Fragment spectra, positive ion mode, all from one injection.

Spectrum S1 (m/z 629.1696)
190.0604: 1 | 229.0479: 1 | 391.0992: 1 C17H20NaO9+ | 409.1106: 19 C17H22NaO10+ | 451.1207: 4 C19H24NaO11+ | 481.1317: 3 C20H26NaO12+ | 537.1217: 1 | 569.0646: 1 | 569.1464: 6 C23H30NaO15+ loss of C2H4O2 | 597.1425: 11 C24H30NaO16+ loss of CH4O |
611.1613: 4 C25H32NaO16+ loss of H2O | 629.1696: 100 C25H34NaO17+ (precursor)
ID: C25H34NaO17+; most likely C25H34O17 as [M+Na]+. No structure assigned. Confidence 0.74. Retention time: 151 s.

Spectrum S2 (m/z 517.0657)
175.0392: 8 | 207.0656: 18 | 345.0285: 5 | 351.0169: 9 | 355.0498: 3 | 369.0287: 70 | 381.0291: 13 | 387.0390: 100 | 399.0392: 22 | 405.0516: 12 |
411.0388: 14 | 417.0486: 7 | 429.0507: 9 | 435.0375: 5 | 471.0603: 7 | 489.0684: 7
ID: Ranked ion formulas (unconfirmed): C14H22NaO19+ (98% of fragment height). Retention time: 149 s.

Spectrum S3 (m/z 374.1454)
85.0288: 30 C4H5O2+ | 87.0081: 11 C3H3O3+ | 91.0543: 69 C7H7+ | 97.0285: 16 C5H5O2+ | 99.0443: 5 C5H7O2+ | 104.0508: 3 | 105.0185: 33 C3H5O4+ | 109.0283: 12 C6H5O2+ | 127.0392: 35 C6H7O3+ | 131.0854: 4 C10H11+ |
145.0495: 20 C6H9O4+ | 159.0291: 7 C6H7O5+ | 159.1172: 48 C12H15+ | 177.1275: 100 C12H17O+ | 194.0121: 3 | 195.1018: 15 C11H15O3+ | 231.0507: 12 C9H11O7+ | 366.0812: 4
ID: [M+NH4]+ of C16H20O9; a weak lead is O=C(O)CC(=O)OCC1OC(OCc2ccccc2)C(O)C(O)C1O or something close to it. Confidence 0.64. Retention time: 141 s.
Possible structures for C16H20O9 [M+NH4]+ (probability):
O=C(O)CC(=O)OCC1OC(OCc2ccccc2)C(O)C(O)C1O: 0.64
something else: 0.36

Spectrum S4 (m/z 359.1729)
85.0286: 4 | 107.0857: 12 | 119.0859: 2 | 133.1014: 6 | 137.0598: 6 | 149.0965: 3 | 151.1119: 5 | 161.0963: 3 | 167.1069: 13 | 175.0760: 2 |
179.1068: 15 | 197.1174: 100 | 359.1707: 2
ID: Low-mass fragments fit 133.1014 C10H13+, 107.0857 C8H11+. Retention time: 132 s.

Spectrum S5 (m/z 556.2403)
91.0542: 5 C7H7+ | 119.0494: 24 C8H7O+ | 131.0491: 20 C9H7O+ | 133.0649: 8 C9H9O+ | 137.0598: 100 C8H9O2+ | 147.0444: 17 C9H7O2+ | 149.0606: 7 C9H9O2+ | 151.0754: 22 C9H11O2+ | 161.0599: 41 C10H9O2+ | 162.0680: 5 |
163.0391: 9 C9H7O3+ | 163.0757: 10 C10H11O2+ | 175.0757: 26 C11H11O2+ | 179.0705: 25 C10H11O3+ | 187.0755: 20 C12H11O2+ | 205.0867: 18 C12H13O3+ | 309.1118: 16 | 311.1270: 11
ID: [M+NH4]+ of C26H34O12; a weak lead is COc1cc(C(OC2OC(CO)C(O)C(O)C2O)C(CO)Oc2ccc(C=CCO)cc2OC)ccc1O or something close to it. Confidence 0.53. Retention time: 131 s.
Possible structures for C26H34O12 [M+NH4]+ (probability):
Citrusin A, COc1cc(C=CCO)ccc1OC(CO)C(O)c1ccc(OC2OC(CO)C(O)C(O)C2O)c(OC)c1: 0.30
COc1ccc(C(OC2OC(CO)C(O)C(O)C2O)C(CO)Oc2ccc(C=CCO)cc2OC)cc1O: 0.13
COc1cc(C(OC2OC(CO)C(O)C(O)C2O)C(CO)Oc2ccc(C=CCO)cc2OC)ccc1O: 0.11
COc1cc(C(O)C(CO)Oc2ccc(C=CCOC3OC(CO)C(O)C(O)C3O)cc2OC)ccc1O: 0.07
COc1cc(C(O)C(COC2OC(CO)C(O)C(O)C2O)Oc2ccc(C=CCO)cc2OC)ccc1O: 0.07
something else: 0.32

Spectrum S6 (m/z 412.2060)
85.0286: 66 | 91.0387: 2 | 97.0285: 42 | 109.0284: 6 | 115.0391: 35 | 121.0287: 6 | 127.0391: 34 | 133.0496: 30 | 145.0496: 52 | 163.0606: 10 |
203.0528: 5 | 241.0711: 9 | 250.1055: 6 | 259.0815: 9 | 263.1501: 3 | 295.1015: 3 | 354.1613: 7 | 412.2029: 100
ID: Low-mass fragments fit 127.0391 C6H7O3+, 115.0391 C5H7O3+, 109.0284 C6H5O2+, 97.0285 C5H5O2+, 85.0286 C4H5O2+. Retention time: 115 s.

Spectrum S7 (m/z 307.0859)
93.0337: 4 C6H5O+ | 95.0603: 1 | 96.0680: 1 | 108.0445: 1 | 120.0446: 7 C7H6NO+ | 122.0713: 4 C6H8N3+ | 123.0791: 13 C6H9N3+• | 124.0870: 34 C6H10N3+ | 136.0394: 10 C7H6NO2+ | 138.0553: 3 C7H8NO2+ |
148.0507: 4 C7H6N3O+ | 163.0393: 1 | 184.0064: 25 C7H6NO3S+ | 204.0439: 44 C6H10N3O3S+ | 241.1086: 17 C13H13N4O+ loss of H2O2S | 307.0858: 100 C13H15N4O3S+ (precursor)
ID: [M+H]+ of C13H14N4O3S, probably Cc1cc(C)nc(NS(=O)(=O)c2ccc(NC=O)cc2)n1. Class: Benzene and substituted derivatives. Confidence 0.73. Retention time: 118 s.
Possible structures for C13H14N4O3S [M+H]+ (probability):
Cc1cc(C)nc(NS(=O)(=O)c2ccc(NC=O)cc2)n1: 0.73
something else: 0.27

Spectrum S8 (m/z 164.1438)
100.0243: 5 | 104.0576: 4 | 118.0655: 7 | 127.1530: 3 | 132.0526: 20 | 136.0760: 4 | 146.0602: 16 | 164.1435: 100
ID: Best ion formula, uncertain: C11H18N+. Retention time: 114 s.

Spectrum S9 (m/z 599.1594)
77.0954: 2 | 102.0912: 7 | 159.0648: 2 C7H11O4+ | 163.0397: 17 C9H7O3+ | 199.0352: 2 | 216.0407: 7 | 361.0916: 3 C18H17O8+ | 379.1002: 13 C16H20NaO9+ | 421.1097: 4 C18H22NaO10+ | 424.9335: 2 |
451.1227: 9 | 539.1399: 16 | 567.1287: 18 | 599.1586: 100 C24H32NaO16+ (precursor)
ID: C24H32NaO16+; most likely C24H32O16 as [M+Na]+. No structure assigned. Confidence 0.88. Retention time: 137 s.

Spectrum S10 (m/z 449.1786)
287.1252: 100 C15H20NaO4+ | 299.0548: 28 | 311.0553: 2 | 325.0703: 5 | 329.0657: 20 | 339.0867: 4 | 353.0659: 12 | 365.0664: 4 | 377.0653: 3 | 383.0750: 5 |
395.0772: 6 | 413.0865: 4 | 449.1782: 70 C21H30NaO9+ (precursor)
ID: C21H30NaO9+; most likely C21H30O9 as [M+Na]+. No structure assigned. Confidence 0.80. Retention time: 148 s.

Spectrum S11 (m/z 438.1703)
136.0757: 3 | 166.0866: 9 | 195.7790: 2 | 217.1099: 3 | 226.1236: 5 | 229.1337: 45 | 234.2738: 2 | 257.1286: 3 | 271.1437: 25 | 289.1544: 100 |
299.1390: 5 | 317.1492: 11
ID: Ranked ion formulas (unconfirmed): C20H28N3O6S+ (92% of fragment height). The first would be C20H27N3O6S as [M+H]+. If C20H28N3O6S+: fragments: 317.1492 C17H21N2O4+, 299.1390 C17H19N2O3+, 289.1544 C16H21N2O3+, 271.1437 C16H19N2O2+, 229.1337 C14H17N2O+, 226.1236 C15H16NO+, 166.0866 C9H12NO2+. Retention time: 144 s.

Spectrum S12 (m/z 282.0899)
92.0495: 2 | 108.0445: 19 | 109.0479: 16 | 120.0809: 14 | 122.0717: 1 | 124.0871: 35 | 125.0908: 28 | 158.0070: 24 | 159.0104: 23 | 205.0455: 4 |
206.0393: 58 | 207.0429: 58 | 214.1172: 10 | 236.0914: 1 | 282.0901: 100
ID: Low-mass fragments fit 124.0871 C6H10N3+, 120.0809 C8H10N+, 108.0445 C6H6NO+. Retention time: 120 s.

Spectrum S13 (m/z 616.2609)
93.0337: 10 C6H5O+ | 103.0544: 3 | 105.0699: 3 | 106.0417: 10 | 121.0648: 8 C8H9O+ | 125.0596: 3 | 133.0645: 9 C9H9O+ | 149.0602: 33 C9H9O2+ | 153.0915: 12 C9H13O2+ | 161.0601: 27 C10H9O2+ |
177.0546: 32 C10H9O3+ | 181.0858: 28 C10H13O3+ | 191.0701: 26 C11H11O3+ | 193.0860: 21 C11H13O3+ | 209.0811: 100 C11H13O4+ | 453.9747: 2 | 546.9935: 2
ID: [M+NH4]+ of C28H38O14; a weak lead is COc1cc(C=CCO)cc(OC)c1OC(CO)C(O)c1cc(OC)c(OC2OC(CO)C(O)C(O)C2O)c(OC)c1 or something close to it. Class: Lignan glycosides. Confidence 0.52. Retention time: 138 s.
Possible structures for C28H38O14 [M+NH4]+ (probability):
COc1cc(C=CCO)cc(OC)c1OC(CO)C(O)c1cc(OC)c(OC2OC(CO)C(O)C(O)C2O)c(OC)c1: 0.11
COc1cc(C(O)C(COC2OC(CO)C(O)C(O)C2O)Oc2c(OC)cc(C=CCO)cc2OC)cc(OC)c1O: 0.09
COc1cc(C(O)C(CO)Oc2c(OC)cc(C=CCOC3OC(CO)C(O)C(O)C3O)cc2OC)cc(OC)c1O: 0.04
COc1cc(C(O)C(COC2C(O)OC(CO)C(O)C2O)Oc2c(OC)cc(C=CCO)cc2OC)cc(OC)c1O: 0.03
something else: 0.73

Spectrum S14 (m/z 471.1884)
81.0336: 4 C5H5O+ | 85.0288: 13 C4H5O2+ | 93.0699: 31 C7H9+ | 97.0286: 16 C5H5O2+ | 99.0445: 5 C5H7O2+ | 109.0286: 8 C6H5O2+ | 121.0649: 69 C8H9O+ | 127.0395: 16 C6H7O3+ | 149.0965: 48 C10H13O+ | 157.1004: 4 C12H13+ |
159.1178: 12 C12H15+ | 175.1119: 31 C12H15O+ | 187.1117: 30 C13H15O+ | 205.1228: 42 C13H17O2+ | 223.1332: 100 C13H19O3+ | 305.1049: 4 | 338.0860: 5 | 425.1443: 8 C20H25O10+ loss of C2H6O
ID: Best ion formula, uncertain: C22H31O11+. Confidence 0.51. Retention time: 119 s.

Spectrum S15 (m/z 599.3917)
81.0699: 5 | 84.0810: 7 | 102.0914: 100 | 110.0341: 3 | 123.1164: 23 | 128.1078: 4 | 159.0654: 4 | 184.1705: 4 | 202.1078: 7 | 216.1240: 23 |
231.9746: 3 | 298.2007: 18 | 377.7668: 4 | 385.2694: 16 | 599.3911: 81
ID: Low-mass fragments fit 123.1164 C9H15+, 102.0914 C5H12NO+, 84.0810 C5H10N+, 81.0699 C6H9+. Ranked ion formulas (unconfirmed): C31H55N2O9+ (88% of fragment height). Retention time: 132 s.

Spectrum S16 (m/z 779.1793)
145.0283: 1 | 163.0392: 17 C9H7O3+ | 292.0321: 1 | 305.0423: 11 C16H10NaO5+ | 313.7780: 1 | 333.0357: 1 | 335.0535: 4 C17H12NaO6+ | 365.0645: 5 | 389.0632: 1 | 401.0637: 1 |
419.0732: 8 C21H16NaO8+ | 437.0841: 43 C21H18NaO9+ | 455.0955: 18 C21H20NaO10+ | 600.3578: 1 | 659.1389: 9 | 761.1700: 3 C36H34NaO17+ loss of H2O | 779.1799: 100 C36H36NaO18+ (precursor)
ID: [M+Na]+ of C36H36O18; a weak lead is Isovitexin 7-O-(6'''-caffeoyl)-glucopyranoside, O=C(C=Cc1ccc(O)c(O)c1)OCC1OC(Oc2cc3oc(-c4ccc(O)cc4)cc(=O)c3c(O)c2C2OC(CO)C(O)C(O)C2O)C(O)C(O)C1O or something close to it. Class: Flavonoids. Confidence 0.53. Retention time: 152 s.
Possible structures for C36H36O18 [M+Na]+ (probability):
Isovitexin 7-O-(6'''-caffeoyl)-glucopyranoside, O=C(C=Cc1ccc(O)c(O)c1)OCC1OC(Oc2cc3oc(-c4ccc(O)cc4)cc(=O)c3c(O)c2C2OC(CO)C(O)C(O)C2O)C(O)C(O)C1O: 0.13
O=C(C=Cc1ccc(O)c(O)c1)OCC1OC(OC2C(c3c(O)cc4oc(-c5ccc(O)cc5)cc(=O)c4c3O)OC(CO)C(O)C2O)C(O)C(O)C1O: 0.06
something else: 0.81

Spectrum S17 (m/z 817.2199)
91.0543: 3 | 119.0492: 8 C8H7O+ | 147.0441: 10 C9H7O2+ | 175.0392: 41 C10H7O3+ | 207.0654: 100 C11H11O4+ | 287.0548: 4 | 299.0548: 21 C16H11O6+ | 325.0707: 3 | 329.0657: 35 C17H13O7+ | 351.1079: 6 C17H19O8+ |
353.0661: 17 C19H13O7+ | 365.0663: 3 | 377.0660: 3 | 383.0767: 8 C20H15O8+ | 395.0767: 7 C21H15O8+ | 413.0869: 6 C21H17O9+ | 431.0975: 8 C21H19O10+ | 449.1084: 8 C21H21O11+
ID: [M+H]+ of C38H40O20; a weak lead is 7-O-(6-sinapoylglucosyl)isoorientin, COc1cc(C=CC(=O)OCC2OC(Oc3cc4oc(-c5ccc(O)c(O)c5)cc(=O)c4c(O)c3C3OC(CO)C(O)C(O)C3O)C(O)C(O)C2O)cc(OC)c1O or something close to it. Class: Flavonoids. Confidence 0.53. Retention time: 144 s.
Possible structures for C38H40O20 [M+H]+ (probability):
7-O-(6-sinapoylglucosyl)isoorientin, COc1cc(C=CC(=O)OCC2OC(Oc3cc4oc(-c5ccc(O)c(O)c5)cc(=O)c4c(O)c3C3OC(CO)C(O)C(O)C3O)C(O)C(O)C2O)cc(OC)c1O: 0.27
something else: 0.73

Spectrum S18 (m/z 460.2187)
85.0286: 2 | 123.0805: 24 C8H11O+ | 165.0912: 100 C10H13O2+ | 233.1173: 3 | 263.1277: 13 C15H19O4+
ID: Best ion formula, uncertain: C21H34NO10+. Confidence 0.66. Retention time: 116 s.

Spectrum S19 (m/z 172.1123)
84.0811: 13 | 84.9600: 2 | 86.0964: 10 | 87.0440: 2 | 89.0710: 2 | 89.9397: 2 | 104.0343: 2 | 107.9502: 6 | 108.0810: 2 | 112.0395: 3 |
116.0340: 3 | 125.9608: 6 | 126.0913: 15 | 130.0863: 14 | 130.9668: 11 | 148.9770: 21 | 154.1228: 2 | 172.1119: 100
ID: Likely inorganic or metal-containing ion. A better scan would help confirm this. Confidence 0.78. Retention time: 114 s.

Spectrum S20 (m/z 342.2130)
83.0858: 4 C6H11+ | 85.0286: 10 C4H5O2+ | 89.0599: 38 C4H9O2+ | 97.0284: 2 | 101.0962: 16 C6H13O+ | 107.0704: 47 C4H11O3+ | 127.0388: 3 | 145.0500: 2 | 163.1331: 100 C8H19O3+
ID: Likely CCCCOCCOCCOC1OC(CO)C(O)C(O)C1O or a close isomer (C14H28O8, [M+NH4]+). Confidence 0.74. Retention time: 132 s.
Possible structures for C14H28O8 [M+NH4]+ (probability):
CCCCOCCOCCOC1OC(CO)C(O)C(O)C1O: 0.74
something else: 0.26

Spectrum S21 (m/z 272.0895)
84.0810: 8 C5H10N+ | 106.0628: 28 C5H9NNa+ | 161.0215: 26 C7H6NaO3+ | 254.0785: 2 C13H13NNaO3+ loss of H2O | 272.0893: 100 C13H15NNaO4+ (precursor)
ID: C13H15NNaO4+; most likely C13H15NO4 as [M+Na]+. No structure assigned. Confidence 0.78. Retention time: 154 s.
Possible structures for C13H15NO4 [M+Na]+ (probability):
1-(3-hydroxybenzoyl)piperidine-2-carboxylic acid, O=C(O)C1CCCCN1C(=O)c1cccc(O)c1: 0.17
something else: 0.83

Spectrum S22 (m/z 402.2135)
85.0287: 2 | 87.0443: 10 C4H7O2+ | 109.0648: 3 | 121.0646: 14 C8H9O+ | 137.0961: 38 C9H13O+ | 149.0600: 3 | 163.1122: 2 | 177.1277: 8 C12H17O+ | 211.2476: 2 | 223.1122: 4 C16H15O+ |
223.1333: 100 C13H19O3+ | 358.1925: 4
ID: Best ion formula, uncertain: C19H32NO8+. Another ion of the same compound would help confirm this. Confidence 0.76. Retention time: 139 s.

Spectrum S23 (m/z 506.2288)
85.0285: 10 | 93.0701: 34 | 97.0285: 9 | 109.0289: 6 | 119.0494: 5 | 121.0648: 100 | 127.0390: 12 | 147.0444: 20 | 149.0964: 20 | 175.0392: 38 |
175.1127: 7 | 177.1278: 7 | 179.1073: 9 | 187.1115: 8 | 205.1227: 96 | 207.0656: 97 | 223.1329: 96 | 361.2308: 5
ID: Low-mass fragments fit 149.0964 C10H13O+, 127.0390 C6H7O3+, 121.0648 C8H9O+, 109.0289 C6H5O2+, 97.0285 C5H5O2+, 93.0701 C7H9+, 85.0285 C4H5O2+. Ranked ion formulas (unconfirmed): C28H32N3O6+ (90% of fragment height). Retention time: 119 s.

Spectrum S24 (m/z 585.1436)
128.8550: 2 | 178.7853: 3 | 201.0352: 3 | 201.1181: 3 | 286.0719: 3 | 361.0952: 2 | 379.0997: 19 C16H20NaO9+ | 386.3932: 3 | 415.2657: 2 | 547.3501: 3 |
567.1334: 14 C23H28NaO15+ loss of H2O | 585.1425: 100 C23H30NaO16+ (precursor)
ID: C23H30NaO16+; most likely C23H30O16 as [M+Na]+. No structure assigned. A better scan would help confirm this. Confidence 0.79. Retention time: 130 s.

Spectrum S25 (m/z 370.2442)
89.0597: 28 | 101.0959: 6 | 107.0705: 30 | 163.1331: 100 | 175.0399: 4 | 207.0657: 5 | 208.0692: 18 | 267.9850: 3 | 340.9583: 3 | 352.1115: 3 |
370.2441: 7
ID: Ranked ion formulas (unconfirmed): C16H36NO8+ (68% of fragment height). The first would be C16H32O8 as [M+NH4]+. If C16H36NO8+: fragments: 163.1331 C8H19O3+, 107.0705 C4H11O3+, 101.0959 C6H13O+, 89.0597 C4H9O2+. Retention time: 132 s.

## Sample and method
Source: Cucumis melo (melon)
Acquired on: Q Exactive
Study design: Melon leaves were inoculated with Pseudomonas chlororaphis, Bacbacillus subtilis, a triple mutant, or combinations, to see how bacterization changes the leaf metabolome. Untreated leaves serve as controls, sampled 5 days after treatment.
Sample metadata: material: leaves; treatment: Bacillus subtilis 3610 alone; time: 5 days
Dataset: bacterized leaves
MassIVE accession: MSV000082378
